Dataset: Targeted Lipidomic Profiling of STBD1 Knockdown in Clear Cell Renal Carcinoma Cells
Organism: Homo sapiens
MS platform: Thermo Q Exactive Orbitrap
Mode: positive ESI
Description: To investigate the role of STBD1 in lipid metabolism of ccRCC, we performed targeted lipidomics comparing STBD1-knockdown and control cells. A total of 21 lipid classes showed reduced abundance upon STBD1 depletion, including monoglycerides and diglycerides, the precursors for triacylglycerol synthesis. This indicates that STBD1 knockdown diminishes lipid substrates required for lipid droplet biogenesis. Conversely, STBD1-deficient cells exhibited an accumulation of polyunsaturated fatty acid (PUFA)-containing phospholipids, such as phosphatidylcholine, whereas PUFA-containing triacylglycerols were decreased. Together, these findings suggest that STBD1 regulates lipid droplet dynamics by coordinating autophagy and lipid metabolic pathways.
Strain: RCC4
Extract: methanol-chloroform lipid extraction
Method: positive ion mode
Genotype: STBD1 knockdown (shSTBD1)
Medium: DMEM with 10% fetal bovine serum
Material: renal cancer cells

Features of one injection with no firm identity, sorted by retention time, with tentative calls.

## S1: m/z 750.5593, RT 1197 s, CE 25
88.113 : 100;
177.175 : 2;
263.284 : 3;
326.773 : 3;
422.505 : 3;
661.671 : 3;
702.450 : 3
Low-mass fragments fit 88.113 C5H14N+. Ranked ion formulas (unconfirmed): C47H77NO4P+ (score 0.13, explains 50%). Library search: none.

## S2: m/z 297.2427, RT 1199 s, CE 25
81.071 : 23 C6H9+;
83.086 : 16 C6H11+;
93.070 : 13 C7H9+;
95.086 : 41 C7H11+;
97.065 : 13 C6H9O+;
97.102 : 12 C7H13+;
109.102 : 40 C8H13+ (loss of C10H20O3);
121.102 : 17 C9H13+ (loss of C9H20O3);
135.081 : 11 C9H11O+ (loss of C9H22O2);
141.128 : 14 C9H17O+ (loss of C9H16O2);
169.159 : 13 C11H21O+ (loss of C7H12O2);
183.175 : 21 C12H23O+ (loss of C6H10O2);
228.197 : 12;
243.212 : 13 C18H27+ (loss of 3 H2O);
251.237 : 17;
261.222 : 21 C18H29O+ (loss of 2 H2O);
279.232 : 100;
297.242 : 15 C18H33O3+ precursor
Ion formula C18H33O3+; adduct and structure open. (p = 1.00)

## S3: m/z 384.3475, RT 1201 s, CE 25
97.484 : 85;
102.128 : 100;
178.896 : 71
Best ion formula, uncertain: C23H46NO3+. A better scan would help confirm this.

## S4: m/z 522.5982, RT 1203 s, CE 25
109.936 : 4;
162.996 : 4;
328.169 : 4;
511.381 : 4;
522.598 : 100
Best ion formula, uncertain: C36H76N+.

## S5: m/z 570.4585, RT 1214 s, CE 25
89.060 : 100 C4H9O2+;
133.086 : 98 C6H13O3+;
160.946 : 9;
172.830 : 9;
177.112 : 20;
371.226 : 41;
489.672 : 11
Best ion formula, uncertain: C29H64NO9+. This spectrum alone may not be enough to confirm it. (p = 0.71)

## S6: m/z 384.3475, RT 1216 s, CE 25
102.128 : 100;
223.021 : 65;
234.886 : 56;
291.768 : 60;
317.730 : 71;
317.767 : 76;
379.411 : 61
Ion formula C23H46NO3+; adduct and structure open. The spectrum may be mixed.

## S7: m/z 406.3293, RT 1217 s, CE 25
103.889 : 7;
278.020 : 7;
319.238 : 8;
322.221 : 7;
329.883 : 7;
360.324 : 90 C22H43NNaO+ (loss of CH2O2);
406.330 : 100 C23H45NNaO3+ precursor
Best ion formula, uncertain: C23H45NNaO3+. A better scan would help confirm this. (p = 0.90).
Possible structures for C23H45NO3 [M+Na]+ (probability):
  Serinolamide A, CCCCCCCCCCCCCC=CCCC(=O)N(C)C(CO)COC (0.12)
  11-(dodecanoylamino)undecanoic acid, CCCCCCCCCCCC(=O)NCCCCCCCCCCC(=O)O (0.03)
  other (0.85)

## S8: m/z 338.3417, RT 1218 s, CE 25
81.071 : 7 C6H9+;
83.086 : 9 C6H11+;
88.113 : 100 C5H14N+;
95.086 : 6 C7H11+;
97.065 : 3;
97.102 : 12 C7H13+;
100.076 : 3;
109.101 : 4 C8H13+;
111.081 : 4 C7H11O+;
111.117 : 5 C8H15+;
114.092 : 3;
121.102 : 6 C9H13+;
123.117 : 4;
135.117 : 5 C10H15+;
149.133 : 5 C11H17+ (loss of C11H27NO);
303.305 : 10;
321.315 : 12;
338.341 : 29 C22H44NO+ precursor
Probably FA 22:1 amide, C22H43NO, as [M+H]+. (p = 0.82)

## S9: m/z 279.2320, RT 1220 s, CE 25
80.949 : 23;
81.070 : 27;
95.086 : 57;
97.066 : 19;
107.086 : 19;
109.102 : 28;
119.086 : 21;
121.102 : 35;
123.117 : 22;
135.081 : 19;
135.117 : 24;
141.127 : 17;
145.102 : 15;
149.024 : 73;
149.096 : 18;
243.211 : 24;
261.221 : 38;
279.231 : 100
Mass differences fit 2 H2O to 243.211. Low-mass fragments fit 135.117 C10H15+, 135.081 C9H11O+, 123.117 C9H15+, 121.102 C9H13+, 119.086 C9H11+, 109.102 C8H13+, 107.086 C8H11+, 97.066 C6H9O+, 95.086 C7H11+, 81.070 C6H9+. Formula: undetermined. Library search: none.

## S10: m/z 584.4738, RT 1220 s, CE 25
89.060 : 100 C4H9O2+;
133.087 : 52 C6H13O3+;
177.111 : 35;
230.228 : 20;
311.295 : 22 C20H39O2+;
356.364 : 25;
371.229 : 45 C16H35O9+;
511.216 : 25;
568.491 : 25
[M+NH4]+ of C30H62O9; a weak lead is CCCCCCCCCCCCCCOCCOCCOCCOCCOCCOCCOCCOCCO or something close to it. Class: Organooxygen compounds. (p = 0.52).
Possible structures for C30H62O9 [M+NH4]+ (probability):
  CCCCCCCCCCCCCCOCCOCCOCCOCCOCCOCCOCCOCCO (0.34)
  other (0.66)

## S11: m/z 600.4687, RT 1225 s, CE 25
89.061 : 100 C4H9O2+;
133.086 : 93 C6H13O3+;
177.112 : 31 C8H17O4+;
304.926 : 16;
579.636 : 56
[M+NH4]+ of C30H62O10; probably Polidocanol, CCCCCCCCCCCCOCCOCCOCCOCCOCCOCCOCCOCCOCCO or a near isomer. Class: Organooxygen compounds. (p = 0.71).
Possible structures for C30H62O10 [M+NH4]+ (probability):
  Polidocanol, CCCCCCCCCCCCOCCOCCOCCOCCOCCOCCOCCOCCOCCO (0.71)
  CCCCCCCOCCOCCOCCOCCOCCOCCOCCOCCOCCOCCCCC (0.08)
  CCCCCCOCCOCCOCCOCCOCCOCCOCCOCCOCCOCCCCCC (0.07)
  CCCCCCCCOCCOCCOCCOCCOCCOCCOCCOCCOCCOCCCC (0.03)
  other (0.11)

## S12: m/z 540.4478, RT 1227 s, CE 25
89.060 : 100;
112.087 : 16 C5H10N3+;
133.087 : 95;
153.145 : 18;
177.112 : 29;
327.200 : 32;
450.323 : 17;
482.320 : 17
Best ion formula, uncertain: C29H58N5O4+. This spectrum alone may not be enough to confirm it. (p = 0.74)

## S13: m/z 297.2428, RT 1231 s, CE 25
79.055 : 10 C6H7+;
81.071 : 18 C6H9+;
83.086 : 14 C6H11+;
84.104 : 12;
85.102 : 13 C6H13+;
95.086 : 33 C7H11+;
109.102 : 18 C8H13+ (loss of C10H20O3);
121.102 : 23 C9H13+ (loss of C9H20O3);
131.087 : 15 C10H11+ (loss of C8H22O3);
135.117 : 24 C10H15+ (loss of C8H18O3);
155.143 : 10 C10H19O+ (loss of C8H14O2);
169.159 : 15 C11H21O+ (loss of C7H12O2);
172.171 : 11;
183.175 : 15 C12H23O+ (loss of C6H10O2);
243.211 : 16;
261.220 : 21;
279.232 : 100;
297.242 : 23 C18H33O3+ precursor
Ion formula C18H33O3+; adduct and structure open. (p = 1.00)

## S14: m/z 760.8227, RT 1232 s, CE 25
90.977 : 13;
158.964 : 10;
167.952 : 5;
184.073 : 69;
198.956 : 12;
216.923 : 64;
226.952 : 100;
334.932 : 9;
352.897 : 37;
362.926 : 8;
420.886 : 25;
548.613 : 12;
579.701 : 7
Probably not a sample metabolite as such: salt cluster ion, C10H10O20ClNa12+. (p = 0.74)

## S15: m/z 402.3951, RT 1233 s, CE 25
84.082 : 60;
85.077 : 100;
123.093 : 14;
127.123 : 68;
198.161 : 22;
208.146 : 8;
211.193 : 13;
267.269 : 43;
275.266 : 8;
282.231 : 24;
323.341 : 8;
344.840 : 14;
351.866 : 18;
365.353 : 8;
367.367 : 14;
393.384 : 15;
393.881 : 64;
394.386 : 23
Low-mass fragments fit 127.123 C7H15N2+, 123.093 C7H11N2+, 85.077 C4H9N2+, 84.082 C5H10N+. Possible markers: 84.082 (lysine or pipecolate immonium). Formula: undetermined. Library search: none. The spectrum may be mixed.

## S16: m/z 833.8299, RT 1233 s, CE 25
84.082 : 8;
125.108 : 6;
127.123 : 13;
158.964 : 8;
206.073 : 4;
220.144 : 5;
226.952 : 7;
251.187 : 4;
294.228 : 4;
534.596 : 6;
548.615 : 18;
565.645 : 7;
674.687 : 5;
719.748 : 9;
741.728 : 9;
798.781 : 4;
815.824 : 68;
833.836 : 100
Mass differences fit H2O to 815.824. Low-mass fragments fit 127.123 C7H15N2+, 125.108 C7H13N2+, 84.082 C5H10N+. Formula: undetermined. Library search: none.

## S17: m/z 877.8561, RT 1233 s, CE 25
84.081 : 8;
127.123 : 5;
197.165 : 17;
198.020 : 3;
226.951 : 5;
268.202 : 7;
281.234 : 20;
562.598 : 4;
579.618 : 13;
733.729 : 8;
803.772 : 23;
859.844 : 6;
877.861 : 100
Low-mass fragments fit 127.123 C7H15N2+, 84.081 C5H10N+. Possible markers: 84.081 (lysine or pipecolate immonium). Formula: undetermined. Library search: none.

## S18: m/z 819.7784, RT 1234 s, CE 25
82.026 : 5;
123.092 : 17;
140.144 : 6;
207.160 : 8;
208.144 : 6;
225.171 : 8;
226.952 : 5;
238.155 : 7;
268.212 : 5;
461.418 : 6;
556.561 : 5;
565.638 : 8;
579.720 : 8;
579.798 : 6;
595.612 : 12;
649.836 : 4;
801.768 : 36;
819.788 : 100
Low-mass fragments fit 140.144 C9H18N+, 123.092 C7H11N2+. Formula: undetermined. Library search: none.

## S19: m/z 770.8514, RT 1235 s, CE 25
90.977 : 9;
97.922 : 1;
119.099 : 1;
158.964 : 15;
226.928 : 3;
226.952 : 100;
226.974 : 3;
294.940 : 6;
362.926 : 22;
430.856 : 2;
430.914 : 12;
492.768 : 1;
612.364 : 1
Probably not a sample metabolite as such: salt cluster ion, C11H7O18F6Na10+. A better scan would help confirm this. (p = 0.88)

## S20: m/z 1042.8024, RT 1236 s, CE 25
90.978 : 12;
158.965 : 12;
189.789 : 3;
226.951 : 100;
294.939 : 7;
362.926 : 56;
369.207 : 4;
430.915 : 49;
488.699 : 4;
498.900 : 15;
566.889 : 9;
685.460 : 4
Probably not a sample metabolite as such: salt cluster ion, C15H13O28F3Na15+. (p = 0.95)

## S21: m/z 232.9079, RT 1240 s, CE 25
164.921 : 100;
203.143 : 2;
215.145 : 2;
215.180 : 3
Reads as inorganic or metal-containing ion. (p = 0.65)

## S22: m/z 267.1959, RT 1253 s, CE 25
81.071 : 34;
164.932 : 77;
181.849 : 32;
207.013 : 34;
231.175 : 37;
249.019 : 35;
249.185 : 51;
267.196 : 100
Best ion formula, uncertain: C16H27O3+. A better scan would help confirm this.

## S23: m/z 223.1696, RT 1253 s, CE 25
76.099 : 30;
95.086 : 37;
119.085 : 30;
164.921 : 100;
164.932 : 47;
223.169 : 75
Best ion formula, uncertain: C14H23O2+. A better scan would help confirm this. The spectrum may be mixed.

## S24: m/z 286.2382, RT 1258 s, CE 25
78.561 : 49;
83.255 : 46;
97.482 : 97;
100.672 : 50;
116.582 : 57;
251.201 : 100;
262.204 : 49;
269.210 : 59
Best ion formula, uncertain: C16H32NO3+. Some main peaks are unassigned, so the spectrum may be mixed.

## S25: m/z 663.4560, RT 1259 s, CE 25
89.016 : 15;
171.160 : 12;
439.205 : 19 C26H32O4P+;
495.267 : 100 C30H40O4P+ (loss of C12H24);
529.819 : 15;
551.327 : 55;
607.391 : 36
Best ion formula, uncertain: C42H64O4P+. A better scan would help confirm this. (p = 0.73).
Possible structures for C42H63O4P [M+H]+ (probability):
  Tris(2,4-di-tert-butylphenyl)phosphate, CC(C)(C)c1ccc(OP(=O)(Oc2ccc(C(C)(C)C)cc2C(C)(C)C)Oc2ccc(C(C)(C)C)cc2C(C)(C)C)c(C(C)(C)C)c1 (0.20)
  other (0.80)
